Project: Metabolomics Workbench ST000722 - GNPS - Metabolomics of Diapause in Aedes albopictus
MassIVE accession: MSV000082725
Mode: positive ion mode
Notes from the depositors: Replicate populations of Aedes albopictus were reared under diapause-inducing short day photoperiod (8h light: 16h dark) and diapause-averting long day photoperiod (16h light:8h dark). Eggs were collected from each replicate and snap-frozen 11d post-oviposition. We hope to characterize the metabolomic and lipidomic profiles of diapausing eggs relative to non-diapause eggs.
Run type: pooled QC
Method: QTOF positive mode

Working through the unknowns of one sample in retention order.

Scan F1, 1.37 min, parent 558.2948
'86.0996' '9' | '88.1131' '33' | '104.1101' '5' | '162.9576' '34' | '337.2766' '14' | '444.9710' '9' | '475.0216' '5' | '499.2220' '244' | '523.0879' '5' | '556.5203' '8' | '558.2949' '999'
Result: Tentative composition C26H50KNO7P+. Another ion of the same compound would help confirm this. Confidence 0.52.

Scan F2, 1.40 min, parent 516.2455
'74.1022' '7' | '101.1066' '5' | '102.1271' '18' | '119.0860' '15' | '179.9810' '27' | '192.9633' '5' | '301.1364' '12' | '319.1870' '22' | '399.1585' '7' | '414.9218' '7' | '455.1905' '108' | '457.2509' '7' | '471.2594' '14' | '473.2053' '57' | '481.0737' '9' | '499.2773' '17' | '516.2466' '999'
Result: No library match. No formula scored well. Low-mass fragments fit 119.0860 C9H11+, 102.1271 C6H16N+.

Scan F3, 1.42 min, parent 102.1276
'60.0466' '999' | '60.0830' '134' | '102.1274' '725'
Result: Tentative composition C6H16N+.

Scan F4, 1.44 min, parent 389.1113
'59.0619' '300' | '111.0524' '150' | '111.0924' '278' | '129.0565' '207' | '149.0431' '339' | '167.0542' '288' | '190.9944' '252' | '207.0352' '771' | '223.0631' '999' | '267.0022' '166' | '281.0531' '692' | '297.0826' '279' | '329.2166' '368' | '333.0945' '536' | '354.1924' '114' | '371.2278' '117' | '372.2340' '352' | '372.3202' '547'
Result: Likely siloxane background ion. Confidence 0.95.

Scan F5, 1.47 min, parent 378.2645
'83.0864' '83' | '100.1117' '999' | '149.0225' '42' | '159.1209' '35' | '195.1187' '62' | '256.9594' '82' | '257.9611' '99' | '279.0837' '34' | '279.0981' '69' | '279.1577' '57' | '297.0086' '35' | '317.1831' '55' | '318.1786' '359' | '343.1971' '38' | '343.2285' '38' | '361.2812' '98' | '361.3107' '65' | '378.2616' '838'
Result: Tentative composition C22H36NO4+. This spectrum alone may not be enough to confirm it. Confidence 0.62.
Candidates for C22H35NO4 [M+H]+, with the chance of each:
- 0.10 CCCCCCCCOC(=O)c1ccccc1C(=O)OCCN(CC)CC
- 0.90 not listed

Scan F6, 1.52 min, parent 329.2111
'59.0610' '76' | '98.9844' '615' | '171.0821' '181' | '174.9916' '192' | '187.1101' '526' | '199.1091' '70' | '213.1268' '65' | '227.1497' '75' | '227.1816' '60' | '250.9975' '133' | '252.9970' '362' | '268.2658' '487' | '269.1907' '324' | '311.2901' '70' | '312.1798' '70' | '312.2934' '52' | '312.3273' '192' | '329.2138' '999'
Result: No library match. No formula scored well. Losses from the precursor: C2H4O2 to 269.1907. Low-mass fragments fit 59.0610 C2H7N2+.

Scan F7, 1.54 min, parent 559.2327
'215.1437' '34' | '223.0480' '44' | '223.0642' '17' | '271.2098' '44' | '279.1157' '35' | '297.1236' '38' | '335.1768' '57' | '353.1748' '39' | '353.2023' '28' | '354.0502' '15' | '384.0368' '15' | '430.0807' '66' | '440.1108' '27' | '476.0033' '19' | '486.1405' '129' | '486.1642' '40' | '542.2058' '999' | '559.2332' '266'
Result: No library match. Ranked ion formulas (unconfirmed): C25H39N2O10S+ 0.18; C32H32N4NaO4+ 0.13. Losses from the precursor: NH3 to 542.2058.

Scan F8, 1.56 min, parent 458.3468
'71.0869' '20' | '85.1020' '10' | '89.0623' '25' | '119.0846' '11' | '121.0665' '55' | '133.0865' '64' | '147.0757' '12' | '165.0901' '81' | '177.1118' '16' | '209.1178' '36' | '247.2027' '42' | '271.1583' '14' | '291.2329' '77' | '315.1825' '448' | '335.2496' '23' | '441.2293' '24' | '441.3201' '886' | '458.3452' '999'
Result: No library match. No formula scored well. Losses from the precursor: NH3 to 441.3201. Low-mass fragments fit 133.0865 C6H13O3+.
